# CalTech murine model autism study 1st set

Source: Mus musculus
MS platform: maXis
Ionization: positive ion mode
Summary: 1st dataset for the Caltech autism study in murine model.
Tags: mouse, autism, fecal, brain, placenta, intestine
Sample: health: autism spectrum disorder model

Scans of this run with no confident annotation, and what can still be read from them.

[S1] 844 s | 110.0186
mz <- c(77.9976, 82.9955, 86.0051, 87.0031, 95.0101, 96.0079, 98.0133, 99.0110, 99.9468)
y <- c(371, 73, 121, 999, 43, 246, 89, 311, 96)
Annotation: Probably not a sample metabolite as such: magnesium adduct ion, MgC2H7O2Na+. Confidence 0.81.

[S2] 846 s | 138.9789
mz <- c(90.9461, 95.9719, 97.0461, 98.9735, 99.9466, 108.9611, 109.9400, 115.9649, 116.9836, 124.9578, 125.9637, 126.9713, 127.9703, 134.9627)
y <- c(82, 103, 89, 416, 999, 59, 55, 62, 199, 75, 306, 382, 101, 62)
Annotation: Reads as inorganic or metal-containing ion. Confidence 0.80.

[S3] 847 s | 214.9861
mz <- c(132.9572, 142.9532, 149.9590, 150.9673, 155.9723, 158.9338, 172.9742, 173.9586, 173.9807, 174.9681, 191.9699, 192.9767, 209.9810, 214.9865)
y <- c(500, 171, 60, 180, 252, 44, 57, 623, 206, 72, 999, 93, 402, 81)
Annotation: Reads as inorganic or metal-containing ion. Confidence 0.80.

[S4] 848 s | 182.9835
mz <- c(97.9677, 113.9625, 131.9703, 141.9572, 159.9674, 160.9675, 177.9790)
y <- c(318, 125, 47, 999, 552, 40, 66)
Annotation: Reads as inorganic or metal-containing ion. Confidence 0.80.

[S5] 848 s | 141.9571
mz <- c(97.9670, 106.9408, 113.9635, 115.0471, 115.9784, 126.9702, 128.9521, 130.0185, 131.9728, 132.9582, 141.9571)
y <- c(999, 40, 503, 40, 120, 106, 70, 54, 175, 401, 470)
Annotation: Reads as inorganic or metal-containing ion. Confidence 0.80.

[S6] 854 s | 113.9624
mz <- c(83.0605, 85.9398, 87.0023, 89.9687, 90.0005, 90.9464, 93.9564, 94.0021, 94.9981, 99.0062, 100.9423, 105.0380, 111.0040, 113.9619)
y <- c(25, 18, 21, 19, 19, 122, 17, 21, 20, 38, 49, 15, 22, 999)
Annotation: Reads as inorganic or metal-containing ion. A better scan would help confirm this. Confidence 0.64.

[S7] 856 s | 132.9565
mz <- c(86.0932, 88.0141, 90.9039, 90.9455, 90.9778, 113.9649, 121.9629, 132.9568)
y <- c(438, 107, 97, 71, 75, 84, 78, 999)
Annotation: Reads as inorganic or metal-containing ion. Confidence 0.80.

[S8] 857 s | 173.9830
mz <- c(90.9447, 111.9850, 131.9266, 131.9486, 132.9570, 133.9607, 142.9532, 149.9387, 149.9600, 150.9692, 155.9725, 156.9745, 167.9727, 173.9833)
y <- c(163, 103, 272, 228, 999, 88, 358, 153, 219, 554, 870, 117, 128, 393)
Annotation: Reads as inorganic or metal-containing ion. Confidence 0.80.

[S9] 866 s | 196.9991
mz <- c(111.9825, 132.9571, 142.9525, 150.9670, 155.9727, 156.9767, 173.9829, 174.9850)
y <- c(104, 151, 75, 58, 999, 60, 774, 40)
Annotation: Reads as inorganic or metal-containing ion. Confidence 0.80.

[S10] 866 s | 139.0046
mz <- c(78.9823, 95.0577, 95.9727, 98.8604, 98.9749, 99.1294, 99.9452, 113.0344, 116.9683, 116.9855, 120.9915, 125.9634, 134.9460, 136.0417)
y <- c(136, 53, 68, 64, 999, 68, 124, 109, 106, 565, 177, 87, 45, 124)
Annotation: Tentative composition C3H7O4S+. A better scan would help confirm this.

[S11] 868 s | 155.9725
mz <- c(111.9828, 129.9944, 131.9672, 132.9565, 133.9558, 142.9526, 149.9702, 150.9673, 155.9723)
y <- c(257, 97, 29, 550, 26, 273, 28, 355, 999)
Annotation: Reads as inorganic or metal-containing ion. Confidence 0.80.

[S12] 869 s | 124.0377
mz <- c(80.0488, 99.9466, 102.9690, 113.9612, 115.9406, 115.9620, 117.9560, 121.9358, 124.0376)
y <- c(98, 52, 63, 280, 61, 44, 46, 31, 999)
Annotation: Neutral losses: CO2 to 80.0488. No confident formula. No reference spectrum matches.

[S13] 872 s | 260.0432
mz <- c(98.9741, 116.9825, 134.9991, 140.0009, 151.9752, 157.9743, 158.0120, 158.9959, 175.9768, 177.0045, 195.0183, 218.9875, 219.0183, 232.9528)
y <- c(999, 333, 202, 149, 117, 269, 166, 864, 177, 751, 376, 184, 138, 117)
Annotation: Probably not a sample metabolite as such: calcium adduct ion, CaC8H14NO6+. A better scan would help confirm this. Confidence 0.93.

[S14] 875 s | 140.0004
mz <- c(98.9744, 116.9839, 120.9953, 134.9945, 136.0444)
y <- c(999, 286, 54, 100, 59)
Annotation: Reads as inorganic or metal-containing ion. Confidence 0.80.

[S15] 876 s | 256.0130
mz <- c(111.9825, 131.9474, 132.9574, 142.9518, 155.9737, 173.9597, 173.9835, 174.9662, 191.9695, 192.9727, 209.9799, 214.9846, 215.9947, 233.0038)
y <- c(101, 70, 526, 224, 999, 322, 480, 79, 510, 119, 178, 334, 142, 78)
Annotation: Reads as inorganic or metal-containing ion. Confidence 0.80.
